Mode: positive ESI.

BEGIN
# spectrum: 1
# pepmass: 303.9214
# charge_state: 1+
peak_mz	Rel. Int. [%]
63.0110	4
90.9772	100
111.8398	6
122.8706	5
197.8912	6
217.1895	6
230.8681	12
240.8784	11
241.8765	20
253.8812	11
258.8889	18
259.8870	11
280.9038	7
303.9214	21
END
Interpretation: Likely inorganic or metal-containing ion. Observed at 0.2 min.

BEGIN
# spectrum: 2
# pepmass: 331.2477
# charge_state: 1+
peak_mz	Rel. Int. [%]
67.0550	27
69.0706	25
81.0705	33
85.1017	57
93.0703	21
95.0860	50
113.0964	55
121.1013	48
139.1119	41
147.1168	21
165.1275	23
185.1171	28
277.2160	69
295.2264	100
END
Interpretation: Likely formula C18H34O5 ([M+H]+, ion C18H35O5+). Observed at 4.4 min.
Annotated peaks: 277.2160 C18H29O2+ (loss of 3 H2O) | 185.1171 C10H17O3+ (loss of C8H18O2) | 165.1275 C11H17O+ (loss of C7H18O4) | 147.1168 C11H15+ (loss of C7H20O5) | 139.1119 C9H15O+ (loss of C9H20O4) | 121.1013 C9H13+ | 113.0964 C7H13O+ | 95.0860 C7H11+ | 93.0703 C7H9+ | 85.1017 C6H13+ | 81.0705 C6H9+ | 69.0706 C5H9+ | 67.0550 C5H7+

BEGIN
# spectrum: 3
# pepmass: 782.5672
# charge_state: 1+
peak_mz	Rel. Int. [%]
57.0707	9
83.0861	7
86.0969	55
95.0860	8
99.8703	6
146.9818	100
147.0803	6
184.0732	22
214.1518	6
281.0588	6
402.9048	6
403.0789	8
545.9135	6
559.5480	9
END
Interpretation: Tentative composition C42H82NNaO8P+. Observed at 5.9 min.
Annotated peaks: 559.5480 C38H71O2+ | 147.0803 C10H11O+ | 146.9818 C2H5NaO4P+ | 95.0860 C7H11+ | 86.0969 C5H12N+ | 83.0861 C6H11+ | 57.0707 C4H9+

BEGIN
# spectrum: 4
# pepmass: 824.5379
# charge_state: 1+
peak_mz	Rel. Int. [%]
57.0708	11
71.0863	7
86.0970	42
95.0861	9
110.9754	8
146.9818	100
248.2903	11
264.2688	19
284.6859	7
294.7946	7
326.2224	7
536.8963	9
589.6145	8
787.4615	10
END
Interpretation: Formula: undetermined. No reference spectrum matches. Observed at 6.4 min.

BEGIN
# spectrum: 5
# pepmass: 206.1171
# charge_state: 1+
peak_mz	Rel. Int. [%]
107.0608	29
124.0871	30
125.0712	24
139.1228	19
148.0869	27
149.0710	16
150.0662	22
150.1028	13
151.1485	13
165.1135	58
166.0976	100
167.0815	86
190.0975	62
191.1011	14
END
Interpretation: Formula: undetermined. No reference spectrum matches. Observed at 8.2 min.

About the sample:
Acquired on: Q Exactive
Study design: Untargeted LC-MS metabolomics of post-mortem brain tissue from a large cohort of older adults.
Run type: blank
Data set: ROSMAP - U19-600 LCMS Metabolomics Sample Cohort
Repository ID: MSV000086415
